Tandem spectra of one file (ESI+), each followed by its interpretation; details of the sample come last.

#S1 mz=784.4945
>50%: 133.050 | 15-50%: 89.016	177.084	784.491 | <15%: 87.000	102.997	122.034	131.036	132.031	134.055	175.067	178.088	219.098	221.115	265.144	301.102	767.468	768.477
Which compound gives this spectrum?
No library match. Formula: undetermined. Mass differences fit NH3 to 767.468. Low-mass fragments fit 133.050 C6H5N4+. Retention 2.5 min.

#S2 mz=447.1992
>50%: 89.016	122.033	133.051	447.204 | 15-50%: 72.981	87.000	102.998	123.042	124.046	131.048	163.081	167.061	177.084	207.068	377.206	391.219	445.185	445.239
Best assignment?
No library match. Formula: undetermined. Low-mass fragments fit 167.061 C11H7N2+, 133.051 C6H5N4+. Retention 2.6 min.

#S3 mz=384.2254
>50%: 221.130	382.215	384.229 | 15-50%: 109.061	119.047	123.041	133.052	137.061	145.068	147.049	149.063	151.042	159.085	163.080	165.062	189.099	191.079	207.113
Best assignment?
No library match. Formula: undetermined. Retention 2.6 min.

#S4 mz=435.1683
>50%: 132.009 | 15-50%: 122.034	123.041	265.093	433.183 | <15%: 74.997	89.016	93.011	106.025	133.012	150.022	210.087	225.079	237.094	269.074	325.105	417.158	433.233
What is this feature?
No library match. Formula candidates: C18H28N4NaO5S+ (score 0.09, explains 84%). Retention 2.6 min.

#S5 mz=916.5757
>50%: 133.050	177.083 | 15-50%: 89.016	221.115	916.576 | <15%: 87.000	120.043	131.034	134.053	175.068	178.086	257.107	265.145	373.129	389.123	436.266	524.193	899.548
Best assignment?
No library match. Formula: undetermined. Mass differences fit NH3 to 899.548. Low-mass fragments fit 133.050 C6H5N4+, 131.034 C5H7O4+. Retention 2.6 min.

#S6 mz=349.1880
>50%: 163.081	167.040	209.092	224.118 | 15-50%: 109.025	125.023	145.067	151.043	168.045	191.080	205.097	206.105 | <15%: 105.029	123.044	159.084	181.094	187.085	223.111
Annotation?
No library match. Formula: undetermined. Retention 2.6 min.

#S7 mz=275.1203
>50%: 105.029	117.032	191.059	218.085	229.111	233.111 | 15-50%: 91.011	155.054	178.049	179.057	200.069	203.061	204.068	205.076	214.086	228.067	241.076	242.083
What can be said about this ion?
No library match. Formula: undetermined. Retention 2.7 min.

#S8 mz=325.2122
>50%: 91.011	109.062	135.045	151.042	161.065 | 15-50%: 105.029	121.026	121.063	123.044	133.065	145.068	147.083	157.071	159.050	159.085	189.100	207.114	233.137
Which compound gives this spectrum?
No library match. Formula: undetermined. Low-mass fragments fit 123.044 C7H7O2+. Retention 2.7 min.

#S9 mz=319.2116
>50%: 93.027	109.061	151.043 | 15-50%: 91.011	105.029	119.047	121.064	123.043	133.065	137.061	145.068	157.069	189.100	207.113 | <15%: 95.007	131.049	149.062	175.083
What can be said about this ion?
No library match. Formula: undetermined. Retention 2.8 min.

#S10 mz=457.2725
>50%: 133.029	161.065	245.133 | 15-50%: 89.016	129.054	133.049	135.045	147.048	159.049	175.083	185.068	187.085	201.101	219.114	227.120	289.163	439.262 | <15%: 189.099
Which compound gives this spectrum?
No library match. Formula: undetermined. Mass differences fit H2O to 439.262. Low-mass fragments fit 129.054 C6H9O3+. Retention 2.8 min.

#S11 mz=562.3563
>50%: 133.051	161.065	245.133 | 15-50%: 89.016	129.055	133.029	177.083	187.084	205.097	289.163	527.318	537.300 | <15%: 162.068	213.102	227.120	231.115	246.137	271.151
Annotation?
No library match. Formula: undetermined. Mass differences fit H2O + NH3 to 527.318. Low-mass fragments fit 133.051 C6H5N4+, 129.055 C6H9O3+. Retention 2.8 min.

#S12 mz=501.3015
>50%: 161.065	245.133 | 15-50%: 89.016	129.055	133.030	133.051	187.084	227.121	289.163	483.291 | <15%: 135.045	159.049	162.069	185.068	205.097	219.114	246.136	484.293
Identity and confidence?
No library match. Formula: undetermined. Low-mass fragments fit 133.051 C6H5N4+, 129.055 C6H9O3+. Retention 2.9 min.

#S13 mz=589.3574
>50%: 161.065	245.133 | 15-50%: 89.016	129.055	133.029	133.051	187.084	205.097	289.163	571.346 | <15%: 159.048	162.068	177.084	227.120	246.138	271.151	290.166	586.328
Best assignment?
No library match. Formula: undetermined. Mass differences fit H2O to 571.346. Low-mass fragments fit 133.051 C6H5N4+, 129.055 C6H9O3+. Retention 2.9 min.

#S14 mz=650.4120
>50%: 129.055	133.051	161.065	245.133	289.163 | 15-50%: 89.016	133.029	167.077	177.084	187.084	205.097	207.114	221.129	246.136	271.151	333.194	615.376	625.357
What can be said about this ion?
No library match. Formula: undetermined. Low-mass fragments fit 133.051 C6H5N4+, 129.055 C6H9O3+. Retention 2.9 min.

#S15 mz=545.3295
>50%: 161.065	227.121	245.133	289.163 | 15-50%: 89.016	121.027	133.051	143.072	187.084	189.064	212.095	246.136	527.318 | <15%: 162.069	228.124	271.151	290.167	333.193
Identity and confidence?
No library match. Formula: undetermined. Mass differences fit H2O to 527.318. Low-mass fragments fit 133.051 C6H5N4+. Retention 3.0 min.

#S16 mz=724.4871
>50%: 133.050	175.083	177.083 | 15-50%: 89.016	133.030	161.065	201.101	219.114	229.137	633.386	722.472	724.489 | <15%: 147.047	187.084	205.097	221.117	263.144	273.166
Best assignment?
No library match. Formula: undetermined. Low-mass fragments fit 133.050 C6H5N4+. Retention 3.1 min.

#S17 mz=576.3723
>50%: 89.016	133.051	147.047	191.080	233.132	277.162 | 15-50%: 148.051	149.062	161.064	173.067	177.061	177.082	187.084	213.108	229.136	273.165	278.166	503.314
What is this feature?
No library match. Formula: undetermined. Low-mass fragments fit 133.051 C6H5N4+. Retention 3.1 min.

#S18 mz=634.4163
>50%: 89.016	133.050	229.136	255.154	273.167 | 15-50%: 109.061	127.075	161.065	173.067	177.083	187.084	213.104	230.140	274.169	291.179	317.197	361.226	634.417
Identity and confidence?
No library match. Formula: undetermined. Low-mass fragments fit 133.050 C6H5N4+, 127.075 C7H11O2+. Retention 3.1 min.

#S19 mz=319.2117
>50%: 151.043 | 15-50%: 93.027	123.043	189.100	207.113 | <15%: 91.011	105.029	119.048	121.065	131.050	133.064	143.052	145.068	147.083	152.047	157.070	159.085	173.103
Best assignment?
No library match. Formula: undetermined. Low-mass fragments fit 173.103 C6H13N4O2+. Retention 3.2 min.

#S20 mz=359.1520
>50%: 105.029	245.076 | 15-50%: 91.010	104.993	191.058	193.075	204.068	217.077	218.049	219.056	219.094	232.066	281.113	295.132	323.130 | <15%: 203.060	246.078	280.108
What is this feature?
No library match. Formula candidates: C18H20FN4O3+ (score 0.09, explains 61%). Mass differences fit 2 H2O to 323.130. Retention 3.3 min.

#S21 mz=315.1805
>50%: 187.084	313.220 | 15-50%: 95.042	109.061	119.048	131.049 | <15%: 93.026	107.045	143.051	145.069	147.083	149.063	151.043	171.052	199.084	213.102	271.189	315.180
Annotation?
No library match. Formula: undetermined. Retention 3.4 min.

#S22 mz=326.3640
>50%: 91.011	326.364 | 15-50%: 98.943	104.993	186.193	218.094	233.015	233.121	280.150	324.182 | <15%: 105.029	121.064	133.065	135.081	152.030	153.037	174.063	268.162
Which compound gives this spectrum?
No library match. Formula: undetermined. Retention 3.4 min.

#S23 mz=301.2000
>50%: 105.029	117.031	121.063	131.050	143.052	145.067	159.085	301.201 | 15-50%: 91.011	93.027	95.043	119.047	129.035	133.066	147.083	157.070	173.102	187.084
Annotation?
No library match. Formula: undetermined. Retention 3.4 min.

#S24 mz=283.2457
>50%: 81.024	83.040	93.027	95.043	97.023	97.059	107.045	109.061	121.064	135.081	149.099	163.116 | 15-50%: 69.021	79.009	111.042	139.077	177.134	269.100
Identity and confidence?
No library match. Formula: undetermined. Retention 3.6 min.

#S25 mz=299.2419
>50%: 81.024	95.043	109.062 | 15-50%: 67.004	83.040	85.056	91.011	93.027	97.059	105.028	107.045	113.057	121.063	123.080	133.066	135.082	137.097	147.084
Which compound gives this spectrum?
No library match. Formula: undetermined. Retention 3.6 min.

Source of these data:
Organism: Pseudo-nitzschia multistriata
MS platform: impact HD
Run details: extract: methanol; C18 solid phase extraction; material: culture supernatant (exometabolome)
Project: Pseudo-nitzschia multistriata
Accession: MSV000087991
